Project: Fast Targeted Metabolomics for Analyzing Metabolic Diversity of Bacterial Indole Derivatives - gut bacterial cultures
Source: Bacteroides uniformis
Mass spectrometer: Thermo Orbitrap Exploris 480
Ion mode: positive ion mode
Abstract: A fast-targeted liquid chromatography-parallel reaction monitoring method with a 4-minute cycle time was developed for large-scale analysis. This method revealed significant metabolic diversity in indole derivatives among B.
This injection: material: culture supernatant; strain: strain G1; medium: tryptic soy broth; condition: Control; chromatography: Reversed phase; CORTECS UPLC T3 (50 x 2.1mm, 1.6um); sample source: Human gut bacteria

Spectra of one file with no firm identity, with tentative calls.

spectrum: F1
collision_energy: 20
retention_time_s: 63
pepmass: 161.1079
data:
  70.0708: 3.0
  100.9337: 3.0
  111.0524: 3.0
  133.0766: 3.1  # C8H9N2+
  144.0812: 8.9  # C10H10N+
  161.1077: 100.0  # C10H13N2+ precursor
ID: Likely formula C10H12N2 ([M+H]+, ion C10H13N2+). This scan alone may not settle the call. Estimated probability 0.82.
Chance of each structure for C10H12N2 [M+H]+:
- Tryptamine, NCCc1c[nH]c2ccccc12 (0.15)
- Anatabine, C1=CCC(c2cccnc2)NC1 (0.05)
- (2-methyl-3H-indol-5-yl)methanamine, CC1=Nc2ccc(CN)cc2C1 (0.05)
- NC1c2cnccc2CC12CC2 (0.03)
- other (0.72)

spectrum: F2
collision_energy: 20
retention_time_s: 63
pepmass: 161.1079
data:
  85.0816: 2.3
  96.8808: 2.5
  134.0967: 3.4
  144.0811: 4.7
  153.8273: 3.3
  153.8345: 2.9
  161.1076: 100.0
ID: Tentative composition C10H13N2+. This scan alone may not settle the call.

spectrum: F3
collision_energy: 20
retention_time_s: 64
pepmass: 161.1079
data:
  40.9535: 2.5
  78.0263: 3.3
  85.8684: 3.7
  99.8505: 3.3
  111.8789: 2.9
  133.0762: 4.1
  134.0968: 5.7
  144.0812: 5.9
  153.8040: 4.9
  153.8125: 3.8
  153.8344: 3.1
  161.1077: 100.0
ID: Tentative composition C10H13N2+. This scan alone may not settle the call.

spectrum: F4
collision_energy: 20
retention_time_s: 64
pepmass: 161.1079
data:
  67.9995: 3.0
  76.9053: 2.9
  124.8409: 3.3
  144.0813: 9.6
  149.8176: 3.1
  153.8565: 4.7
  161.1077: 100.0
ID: Tentative composition C10H13N2+. This scan alone may not settle the call.

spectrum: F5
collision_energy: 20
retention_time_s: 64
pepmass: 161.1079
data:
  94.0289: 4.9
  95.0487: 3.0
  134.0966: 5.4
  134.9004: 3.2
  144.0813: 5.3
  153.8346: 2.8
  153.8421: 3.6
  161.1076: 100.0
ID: Tentative composition C10H13N2+. This scan alone may not settle the call.

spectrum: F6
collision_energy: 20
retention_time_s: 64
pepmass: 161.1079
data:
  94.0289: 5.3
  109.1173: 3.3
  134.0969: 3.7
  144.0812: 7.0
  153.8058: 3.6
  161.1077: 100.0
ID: Tentative composition C10H13N2+. This scan alone may not settle the call.

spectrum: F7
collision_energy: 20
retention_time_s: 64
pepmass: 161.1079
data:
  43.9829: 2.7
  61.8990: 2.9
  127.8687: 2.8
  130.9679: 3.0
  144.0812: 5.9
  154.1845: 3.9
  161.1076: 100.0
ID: Tentative composition C10H13N2+. This scan alone may not settle the call.

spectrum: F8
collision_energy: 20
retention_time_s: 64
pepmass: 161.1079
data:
  61.0522: 3.4
  134.0966: 5.5  # C9H12N+
  144.0811: 6.5  # C10H10N+
  154.1926: 3.7
  161.1076: 100.0  # C10H13N2+ precursor
ID: Likely formula C10H12N2 ([M+H]+, ion C10H13N2+). This scan alone may not settle the call. Estimated probability 0.79.
Chance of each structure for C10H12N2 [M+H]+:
- Anatabine, C1=CCC(c2cccnc2)NC1 (0.15)
- Tryptamine, NCCc1c[nH]c2ccccc12 (0.12)
- NC1c2cnccc2CC12CC2 (0.06)
- 4,12-diazatricyclo[7.2.1.02,7]dodeca-2(7),3,5-triene, c1cc2c(cn1)C1CCC(C2)N1 (0.04)
- 6,12-diazatricyclo[7.2.1.02,7]dodeca-2(7),3,5-triene, c1cnc2c(c1)C1CCC(C2)N1 (0.03)
- other (0.60)
